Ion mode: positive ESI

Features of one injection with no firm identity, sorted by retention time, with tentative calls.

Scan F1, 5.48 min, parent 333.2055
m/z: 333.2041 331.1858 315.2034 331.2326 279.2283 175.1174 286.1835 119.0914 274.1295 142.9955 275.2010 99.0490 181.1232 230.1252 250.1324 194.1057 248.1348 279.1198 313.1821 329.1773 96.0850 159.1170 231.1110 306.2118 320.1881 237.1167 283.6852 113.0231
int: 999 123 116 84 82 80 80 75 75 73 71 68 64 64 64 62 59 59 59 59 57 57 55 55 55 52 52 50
Ion formula probably C20H29O4+. This scan alone may not settle the call.

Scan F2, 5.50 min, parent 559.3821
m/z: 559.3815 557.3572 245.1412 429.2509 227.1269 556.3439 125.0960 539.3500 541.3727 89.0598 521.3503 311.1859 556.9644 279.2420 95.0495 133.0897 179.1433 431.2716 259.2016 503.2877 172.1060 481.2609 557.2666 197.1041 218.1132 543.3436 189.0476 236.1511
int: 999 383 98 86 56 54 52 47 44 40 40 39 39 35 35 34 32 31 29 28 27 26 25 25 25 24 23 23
Fragments with one fitting formula: 125.0960 C8H13O+, 95.0495 C6H7O+, 89.0598 C4H9O2+.

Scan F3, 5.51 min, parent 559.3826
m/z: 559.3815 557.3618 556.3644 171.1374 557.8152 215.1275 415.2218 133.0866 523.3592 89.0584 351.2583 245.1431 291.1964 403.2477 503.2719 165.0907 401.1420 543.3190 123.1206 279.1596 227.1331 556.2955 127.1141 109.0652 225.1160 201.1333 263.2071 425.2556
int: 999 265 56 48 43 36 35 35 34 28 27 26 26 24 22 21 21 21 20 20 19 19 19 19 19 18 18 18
Losses from the precursor: 2 H2O to 523.3592. Fragments with one fitting formula: 109.0652 C7H9O+.

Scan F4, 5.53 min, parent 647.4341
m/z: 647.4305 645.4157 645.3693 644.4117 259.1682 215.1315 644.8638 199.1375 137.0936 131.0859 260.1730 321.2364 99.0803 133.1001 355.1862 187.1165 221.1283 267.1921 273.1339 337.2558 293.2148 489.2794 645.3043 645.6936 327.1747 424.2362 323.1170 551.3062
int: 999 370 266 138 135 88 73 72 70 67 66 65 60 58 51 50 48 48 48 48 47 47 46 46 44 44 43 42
Fragments with one fitting formula: 131.0859 C10H11+, 99.0803 C6H11O+.

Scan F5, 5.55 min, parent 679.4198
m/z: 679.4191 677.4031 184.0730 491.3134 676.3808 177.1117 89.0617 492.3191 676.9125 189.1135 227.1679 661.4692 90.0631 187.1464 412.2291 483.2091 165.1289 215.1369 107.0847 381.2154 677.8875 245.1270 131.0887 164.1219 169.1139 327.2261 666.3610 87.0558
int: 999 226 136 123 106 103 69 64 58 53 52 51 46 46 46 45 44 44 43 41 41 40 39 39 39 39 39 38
Fragments with one fitting formula: 107.0847 C8H11+, 87.0558 C3H7N2O+.

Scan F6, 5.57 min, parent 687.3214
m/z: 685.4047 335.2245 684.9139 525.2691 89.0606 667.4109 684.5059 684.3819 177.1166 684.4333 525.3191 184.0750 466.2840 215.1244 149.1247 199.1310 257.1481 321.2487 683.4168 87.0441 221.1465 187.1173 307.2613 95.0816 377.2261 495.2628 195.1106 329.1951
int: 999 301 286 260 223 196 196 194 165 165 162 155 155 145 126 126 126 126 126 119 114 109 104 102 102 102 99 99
Losses from the precursor: C6H10O5 to 525.2691. Fragments with one fitting formula: 87.0441 C4H7O2+.

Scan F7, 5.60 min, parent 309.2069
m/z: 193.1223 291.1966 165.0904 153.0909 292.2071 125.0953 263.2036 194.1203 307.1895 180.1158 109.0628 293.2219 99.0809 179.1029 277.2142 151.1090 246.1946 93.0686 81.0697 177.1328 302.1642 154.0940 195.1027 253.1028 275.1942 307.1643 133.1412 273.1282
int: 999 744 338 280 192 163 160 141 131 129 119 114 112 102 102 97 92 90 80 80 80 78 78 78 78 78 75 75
Ion formula probably C18H29O4+.

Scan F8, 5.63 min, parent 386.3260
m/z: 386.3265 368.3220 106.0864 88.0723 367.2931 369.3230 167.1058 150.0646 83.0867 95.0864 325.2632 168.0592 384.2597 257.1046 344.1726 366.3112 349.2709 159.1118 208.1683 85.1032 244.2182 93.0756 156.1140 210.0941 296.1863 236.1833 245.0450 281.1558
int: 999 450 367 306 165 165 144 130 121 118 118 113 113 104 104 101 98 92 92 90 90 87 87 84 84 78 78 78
Ion formula probably C22H44NO4+.

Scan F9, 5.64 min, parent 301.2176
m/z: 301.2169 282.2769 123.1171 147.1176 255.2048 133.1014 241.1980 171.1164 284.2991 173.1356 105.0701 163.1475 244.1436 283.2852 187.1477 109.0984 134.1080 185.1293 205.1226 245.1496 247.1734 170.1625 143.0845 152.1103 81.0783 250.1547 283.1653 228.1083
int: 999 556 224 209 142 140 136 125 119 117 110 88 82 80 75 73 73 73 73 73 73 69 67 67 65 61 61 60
Ion formula probably C20H29O2+. This scan alone may not settle the call.

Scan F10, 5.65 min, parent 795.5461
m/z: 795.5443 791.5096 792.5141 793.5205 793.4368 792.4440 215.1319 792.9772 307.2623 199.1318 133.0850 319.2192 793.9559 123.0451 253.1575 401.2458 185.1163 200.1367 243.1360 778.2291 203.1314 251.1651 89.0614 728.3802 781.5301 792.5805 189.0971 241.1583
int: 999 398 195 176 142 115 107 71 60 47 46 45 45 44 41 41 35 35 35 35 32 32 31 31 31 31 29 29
Ion formula probably C39H80NaO14+. This ion alone may not settle the call.

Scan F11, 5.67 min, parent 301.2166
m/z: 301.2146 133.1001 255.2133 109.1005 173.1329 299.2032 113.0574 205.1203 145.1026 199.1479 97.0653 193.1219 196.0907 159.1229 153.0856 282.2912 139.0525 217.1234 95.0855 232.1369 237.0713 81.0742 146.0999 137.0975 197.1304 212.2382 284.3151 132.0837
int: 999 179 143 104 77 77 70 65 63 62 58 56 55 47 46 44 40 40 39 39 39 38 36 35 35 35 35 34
Ion formula probably C20H29O2+.

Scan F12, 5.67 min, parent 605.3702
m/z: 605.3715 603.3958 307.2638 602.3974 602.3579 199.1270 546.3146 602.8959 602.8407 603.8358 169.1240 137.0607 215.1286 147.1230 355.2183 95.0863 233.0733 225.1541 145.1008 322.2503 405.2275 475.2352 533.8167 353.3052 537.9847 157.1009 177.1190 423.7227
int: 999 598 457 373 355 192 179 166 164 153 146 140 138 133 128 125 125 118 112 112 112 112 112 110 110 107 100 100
Fragments with one fitting formula: 157.1009 C12H13+, 145.1008 C11H13+.

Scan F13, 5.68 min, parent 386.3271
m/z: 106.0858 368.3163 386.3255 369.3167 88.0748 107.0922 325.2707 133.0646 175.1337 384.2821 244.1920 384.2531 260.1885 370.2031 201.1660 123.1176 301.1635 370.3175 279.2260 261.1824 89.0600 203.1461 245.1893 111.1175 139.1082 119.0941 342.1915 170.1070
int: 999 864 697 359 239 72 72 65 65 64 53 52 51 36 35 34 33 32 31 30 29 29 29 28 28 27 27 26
Composition C22H44NO4+; not identified further. This scan alone may not settle the call.
Annotated peaks: 386.3255 C22H44NO4+ precursor | 368.3163 C22H42NO3+ | 133.0646 C9H9O+ | 106.0858 C4H12NO2+ | 88.0748 C4H10NO+

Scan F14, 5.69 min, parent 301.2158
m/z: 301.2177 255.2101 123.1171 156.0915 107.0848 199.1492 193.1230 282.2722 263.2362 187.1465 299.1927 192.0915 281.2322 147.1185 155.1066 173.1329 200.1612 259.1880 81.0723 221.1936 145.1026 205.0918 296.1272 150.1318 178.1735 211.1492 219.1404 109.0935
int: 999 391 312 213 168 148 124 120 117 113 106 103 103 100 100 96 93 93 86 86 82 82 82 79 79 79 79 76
Losses from the precursor: CH2O2 to 255.2101. Fragments with one fitting formula: 173.1329 C13H17+, 155.1066 C9H15O2+, 123.1171 C9H15+, 107.0848 C8H11+.

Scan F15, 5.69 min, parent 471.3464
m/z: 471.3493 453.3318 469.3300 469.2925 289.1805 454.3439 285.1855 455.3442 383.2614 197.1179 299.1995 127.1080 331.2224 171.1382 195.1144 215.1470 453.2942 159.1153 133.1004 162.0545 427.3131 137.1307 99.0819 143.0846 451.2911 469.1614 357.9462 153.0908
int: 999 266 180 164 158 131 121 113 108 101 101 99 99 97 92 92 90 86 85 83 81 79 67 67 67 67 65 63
Fragments with one fitting formula: 171.1382 C10H19O2+, 143.0846 C11H11+, 133.1004 C10H13+.

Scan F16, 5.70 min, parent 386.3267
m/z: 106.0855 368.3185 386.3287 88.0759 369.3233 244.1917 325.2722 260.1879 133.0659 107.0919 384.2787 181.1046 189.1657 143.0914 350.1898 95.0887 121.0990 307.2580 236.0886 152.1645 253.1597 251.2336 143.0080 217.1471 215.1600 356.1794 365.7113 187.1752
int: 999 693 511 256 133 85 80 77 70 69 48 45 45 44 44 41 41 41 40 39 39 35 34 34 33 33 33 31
Fragments with one fitting formula: 106.0855 C4H12NO2+, 88.0759 C4H10NO+.

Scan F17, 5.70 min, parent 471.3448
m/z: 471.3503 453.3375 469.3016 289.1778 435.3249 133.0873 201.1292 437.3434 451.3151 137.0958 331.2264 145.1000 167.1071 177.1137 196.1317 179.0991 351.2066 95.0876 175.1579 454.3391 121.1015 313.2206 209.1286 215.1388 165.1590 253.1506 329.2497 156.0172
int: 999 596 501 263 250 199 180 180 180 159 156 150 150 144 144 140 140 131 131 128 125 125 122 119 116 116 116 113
Fragments with one fitting formula: 167.1071 C10H15O2+, 137.0958 C9H13O+, 121.1015 C9H13+.

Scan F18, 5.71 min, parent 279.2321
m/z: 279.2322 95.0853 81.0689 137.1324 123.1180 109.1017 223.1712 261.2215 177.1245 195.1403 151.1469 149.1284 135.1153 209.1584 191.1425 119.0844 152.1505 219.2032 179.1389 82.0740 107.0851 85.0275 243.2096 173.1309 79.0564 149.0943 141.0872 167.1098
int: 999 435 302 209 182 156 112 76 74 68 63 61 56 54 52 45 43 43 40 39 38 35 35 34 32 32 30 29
Composition C18H31O2+; not identified further. This scan alone may not settle the call.
Annotated peaks: 279.2322 C18H31O2+ precursor | 261.2215 C18H29O+ | 243.2096 C18H27+ | 191.1425 C13H19O+ | 151.1469 C11H19+ | 137.1324 C10H17+ | 119.0844 C9H11+ | 109.1017 C8H13+ | 107.0851 C8H11+ | 95.0853 C7H11+ | 85.0275 C4H5O2+ | 81.0689 C6H9+

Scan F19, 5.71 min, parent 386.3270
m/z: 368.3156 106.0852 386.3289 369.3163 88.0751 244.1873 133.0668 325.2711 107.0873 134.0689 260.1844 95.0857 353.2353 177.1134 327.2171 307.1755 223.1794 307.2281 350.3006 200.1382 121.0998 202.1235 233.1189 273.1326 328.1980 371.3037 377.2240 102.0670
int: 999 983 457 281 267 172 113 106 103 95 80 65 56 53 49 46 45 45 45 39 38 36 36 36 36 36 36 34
Composition C22H44NO4+; not identified further. This scan alone may not settle the call.
Annotated peaks: 386.3289 C22H44NO4+ precursor | 368.3156 C22H42NO3+ | 260.1844 C13H26NO4+ | 106.0852 C4H12NO2+ | 95.0857 C7H11+ | 88.0751 C4H10NO+
